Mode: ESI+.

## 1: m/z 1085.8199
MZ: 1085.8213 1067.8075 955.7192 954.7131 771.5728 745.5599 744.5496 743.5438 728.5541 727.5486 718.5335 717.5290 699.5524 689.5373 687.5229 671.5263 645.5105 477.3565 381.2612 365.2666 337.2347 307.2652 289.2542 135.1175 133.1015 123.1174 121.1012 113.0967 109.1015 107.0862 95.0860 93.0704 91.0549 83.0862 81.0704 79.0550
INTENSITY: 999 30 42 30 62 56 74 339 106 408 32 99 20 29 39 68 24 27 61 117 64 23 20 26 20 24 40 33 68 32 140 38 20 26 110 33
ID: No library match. Formula: undetermined. Low-mass fragments fit 133.1015 C10H13+, 113.0967 C7H13O+, 109.1015 C8H13+, 107.0862 C8H11+, 95.0860 C7H11+, 93.0704 C7H9+, 83.0862 C6H11+, 81.0704 C6H9+. tR 9.9 min.

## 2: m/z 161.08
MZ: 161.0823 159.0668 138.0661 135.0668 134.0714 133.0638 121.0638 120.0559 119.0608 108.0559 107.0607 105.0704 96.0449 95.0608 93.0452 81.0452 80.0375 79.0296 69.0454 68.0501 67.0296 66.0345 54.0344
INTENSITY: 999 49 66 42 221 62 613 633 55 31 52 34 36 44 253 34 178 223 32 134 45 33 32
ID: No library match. Formula: undetermined. Low-mass fragments fit 107.0607 C6H7N2+, 96.0449 C5H6NO+, 95.0608 C5H7N2+, 93.0452 C5H5N2+, 81.0452 C4H5N2+, 79.0296 C4H3N2+, 69.0454 C3H5N2+, 68.0501 C4H6N+, 67.0296 C3H3N2+, 66.0345 C4H4N+, 54.0344 C3H4N+. tR 10.0 min.

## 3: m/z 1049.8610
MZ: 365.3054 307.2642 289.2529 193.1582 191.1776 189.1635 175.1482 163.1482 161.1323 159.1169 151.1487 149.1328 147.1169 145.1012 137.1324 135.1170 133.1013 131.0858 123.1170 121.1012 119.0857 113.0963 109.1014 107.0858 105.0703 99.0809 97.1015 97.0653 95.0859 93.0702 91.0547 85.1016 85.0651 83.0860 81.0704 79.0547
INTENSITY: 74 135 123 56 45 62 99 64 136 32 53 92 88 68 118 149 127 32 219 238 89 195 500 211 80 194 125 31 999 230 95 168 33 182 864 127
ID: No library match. Formula: undetermined. Low-mass fragments fit 163.1482 C12H19+, 161.1323 C12H17+, 151.1487 C11H19+, 149.1328 C11H17+, 147.1169 C11H15+, 145.1012 C11H13+, 137.1324 C10H17+, 133.1013 C10H13+, 119.0857 C9H11+, 113.0963 C7H13O+, 109.1014 C8H13+, 107.0858 C8H11+, 105.0703 C8H9+, 99.0809 C6H11O+, 97.1015 C7H13+, 95.0859 C7H11+, 93.0702 C7H9+, 91.0547 C7H7+, 85.1016 C6H13+, 83.0860 C6H11+, 81.0704 C6H9+, 79.0547 C6H7+. tR 10.0 min.

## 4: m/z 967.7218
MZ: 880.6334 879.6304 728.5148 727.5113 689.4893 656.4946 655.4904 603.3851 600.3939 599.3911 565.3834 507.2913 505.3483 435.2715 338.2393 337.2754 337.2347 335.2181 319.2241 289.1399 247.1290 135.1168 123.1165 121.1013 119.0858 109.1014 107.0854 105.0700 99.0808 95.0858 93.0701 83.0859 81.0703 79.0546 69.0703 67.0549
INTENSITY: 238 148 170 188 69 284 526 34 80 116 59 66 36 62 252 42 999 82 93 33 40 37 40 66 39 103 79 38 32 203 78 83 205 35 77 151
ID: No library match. Formula: undetermined. Low-mass fragments fit 109.1014 C8H13+, 107.0854 C8H11+, 95.0858 C7H11+, 93.0701 C7H9+, 83.0859 C6H11+, 81.0703 C6H9+, 69.0703 C5H9+, 67.0549 C5H7+. tR 9.9 min.

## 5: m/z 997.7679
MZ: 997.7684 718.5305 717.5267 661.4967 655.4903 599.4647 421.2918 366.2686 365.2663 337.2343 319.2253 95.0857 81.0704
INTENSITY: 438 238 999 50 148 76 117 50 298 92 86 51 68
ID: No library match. Formula: undetermined. Low-mass fragments fit 95.0857 C7H11+, 81.0704 C6H9+. tR 9.9 min.

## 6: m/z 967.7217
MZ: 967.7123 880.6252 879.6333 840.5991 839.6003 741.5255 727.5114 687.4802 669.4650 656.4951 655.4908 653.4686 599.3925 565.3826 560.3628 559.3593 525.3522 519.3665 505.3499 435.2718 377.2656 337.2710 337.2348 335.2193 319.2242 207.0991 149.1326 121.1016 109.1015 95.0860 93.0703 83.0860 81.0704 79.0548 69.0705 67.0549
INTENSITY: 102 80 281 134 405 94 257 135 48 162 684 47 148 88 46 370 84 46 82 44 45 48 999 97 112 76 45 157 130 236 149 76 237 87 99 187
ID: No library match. Formula: undetermined. Low-mass fragments fit 109.1015 C8H13+, 95.0860 C7H11+, 93.0703 C7H9+, 83.0860 C6H11+, 81.0704 C6H9+, 79.0548 C6H7+, 69.0705 C5H9+. tR 10.0 min.

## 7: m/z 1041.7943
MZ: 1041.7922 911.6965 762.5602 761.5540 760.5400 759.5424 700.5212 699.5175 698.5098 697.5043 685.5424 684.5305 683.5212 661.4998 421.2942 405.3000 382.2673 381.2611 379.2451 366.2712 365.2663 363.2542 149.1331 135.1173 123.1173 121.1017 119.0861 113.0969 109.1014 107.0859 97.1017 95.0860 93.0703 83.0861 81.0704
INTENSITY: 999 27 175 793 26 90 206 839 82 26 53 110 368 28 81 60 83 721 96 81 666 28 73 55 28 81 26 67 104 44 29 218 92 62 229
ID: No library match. Formula: undetermined. Low-mass fragments fit 149.1331 C11H17+, 109.1014 C8H13+, 107.0859 C8H11+, 95.0860 C7H11+, 93.0703 C7H9+, 83.0861 C6H11+, 81.0704 C6H9+. tR 9.9 min.

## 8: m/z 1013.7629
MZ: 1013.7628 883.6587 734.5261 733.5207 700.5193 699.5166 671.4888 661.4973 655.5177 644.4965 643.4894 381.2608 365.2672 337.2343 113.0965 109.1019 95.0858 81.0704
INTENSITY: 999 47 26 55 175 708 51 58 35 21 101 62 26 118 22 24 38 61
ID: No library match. Formula: undetermined. Low-mass fragments fit 95.0858 C7H11+, 81.0704 C6H9+. tR 9.9 min.

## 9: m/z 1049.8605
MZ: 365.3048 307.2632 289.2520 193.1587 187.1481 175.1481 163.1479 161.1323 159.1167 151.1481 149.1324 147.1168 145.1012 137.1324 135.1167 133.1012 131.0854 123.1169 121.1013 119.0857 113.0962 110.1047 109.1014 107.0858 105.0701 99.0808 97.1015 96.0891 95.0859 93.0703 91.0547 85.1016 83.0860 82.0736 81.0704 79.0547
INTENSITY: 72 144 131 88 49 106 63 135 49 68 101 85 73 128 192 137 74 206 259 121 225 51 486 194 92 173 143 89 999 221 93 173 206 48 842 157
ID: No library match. Formula: undetermined. Low-mass fragments fit 163.1479 C12H19+, 161.1323 C12H17+, 151.1481 C11H19+, 149.1324 C11H17+, 147.1168 C11H15+, 145.1012 C11H13+, 137.1324 C10H17+, 133.1012 C10H13+, 131.0854 C10H11+, 119.0857 C9H11+, 113.0962 C7H13O+, 109.1014 C8H13+, 107.0858 C8H11+, 105.0701 C8H9+, 99.0808 C6H11O+, 97.1015 C7H13+, 95.0859 C7H11+, 93.0703 C7H9+, 91.0547 C7H7+, 85.1016 C6H13+, 83.0860 C6H11+, 81.0704 C6H9+, 79.0547 C6H7+. tR 9.9 min.

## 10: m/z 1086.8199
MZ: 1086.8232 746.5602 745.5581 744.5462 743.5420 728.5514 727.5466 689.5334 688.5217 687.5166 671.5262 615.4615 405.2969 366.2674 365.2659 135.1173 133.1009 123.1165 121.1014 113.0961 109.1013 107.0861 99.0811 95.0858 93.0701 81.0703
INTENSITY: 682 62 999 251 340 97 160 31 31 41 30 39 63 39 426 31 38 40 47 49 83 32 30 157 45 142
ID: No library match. Formula: undetermined. Low-mass fragments fit 109.1013 C8H13+, 95.0858 C7H11+, 81.0703 C6H9+. tR 9.9 min.

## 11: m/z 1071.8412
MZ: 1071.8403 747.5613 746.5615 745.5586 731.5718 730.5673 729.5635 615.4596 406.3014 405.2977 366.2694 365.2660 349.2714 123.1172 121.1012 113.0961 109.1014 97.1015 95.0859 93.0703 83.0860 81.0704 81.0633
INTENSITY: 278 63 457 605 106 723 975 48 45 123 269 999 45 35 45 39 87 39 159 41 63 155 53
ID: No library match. Formula: undetermined. Low-mass fragments fit 109.1014 C8H13+, 95.0859 C7H11+, 83.0860 C6H11+, 81.0704 C6H9+. tR 9.9 min.

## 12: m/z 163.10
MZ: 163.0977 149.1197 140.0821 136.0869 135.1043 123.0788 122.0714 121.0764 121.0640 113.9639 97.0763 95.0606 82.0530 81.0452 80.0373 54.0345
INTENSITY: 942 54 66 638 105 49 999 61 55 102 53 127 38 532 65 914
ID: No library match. Formula: undetermined. Low-mass fragments fit 121.0764 C7H9N2+, 95.0606 C5H7N2+, 81.0452 C4H5N2+. tR 9.9 min.

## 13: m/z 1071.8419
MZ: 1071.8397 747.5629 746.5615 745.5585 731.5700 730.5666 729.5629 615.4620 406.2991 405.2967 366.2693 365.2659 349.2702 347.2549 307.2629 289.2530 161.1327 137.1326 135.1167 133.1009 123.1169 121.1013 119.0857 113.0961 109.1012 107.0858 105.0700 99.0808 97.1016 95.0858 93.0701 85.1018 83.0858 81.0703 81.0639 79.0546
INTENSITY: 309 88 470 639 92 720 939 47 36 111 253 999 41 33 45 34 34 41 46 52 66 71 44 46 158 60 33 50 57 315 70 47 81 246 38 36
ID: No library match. Formula: undetermined. Low-mass fragments fit 133.1009 C10H13+, 109.1012 C8H13+, 107.0858 C8H11+, 99.0808 C6H11O+, 97.1016 C7H13+, 95.0858 C7H11+, 93.0701 C7H9+, 83.0858 C6H11+, 81.0703 C6H9+. tR 9.9 min.

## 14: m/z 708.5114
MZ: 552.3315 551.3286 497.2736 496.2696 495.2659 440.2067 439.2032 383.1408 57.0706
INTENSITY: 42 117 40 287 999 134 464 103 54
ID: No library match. Formula: undetermined. tR 10.0 min.

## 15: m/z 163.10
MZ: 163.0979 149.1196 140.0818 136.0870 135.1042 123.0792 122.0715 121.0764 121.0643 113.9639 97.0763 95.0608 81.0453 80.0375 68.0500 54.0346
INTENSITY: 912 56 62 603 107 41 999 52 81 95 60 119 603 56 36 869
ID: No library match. Formula: undetermined. Low-mass fragments fit 122.0715 C6H8N3+, 121.0764 C7H9N2+, 95.0608 C5H7N2+, 81.0453 C4H5N2+. tR 10.0 min.

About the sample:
Species: Euphorbiaceae
MS platform: Q-Exactive Plus
Study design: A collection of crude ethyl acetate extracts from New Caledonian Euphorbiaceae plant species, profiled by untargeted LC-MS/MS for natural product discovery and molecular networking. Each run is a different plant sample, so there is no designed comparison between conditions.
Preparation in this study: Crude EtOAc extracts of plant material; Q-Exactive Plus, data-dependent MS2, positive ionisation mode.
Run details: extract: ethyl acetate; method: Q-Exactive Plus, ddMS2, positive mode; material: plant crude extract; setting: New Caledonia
Title: New Caledonian Euphorbiaceae part1
Tags: euphorbiaceae, new-caledonia
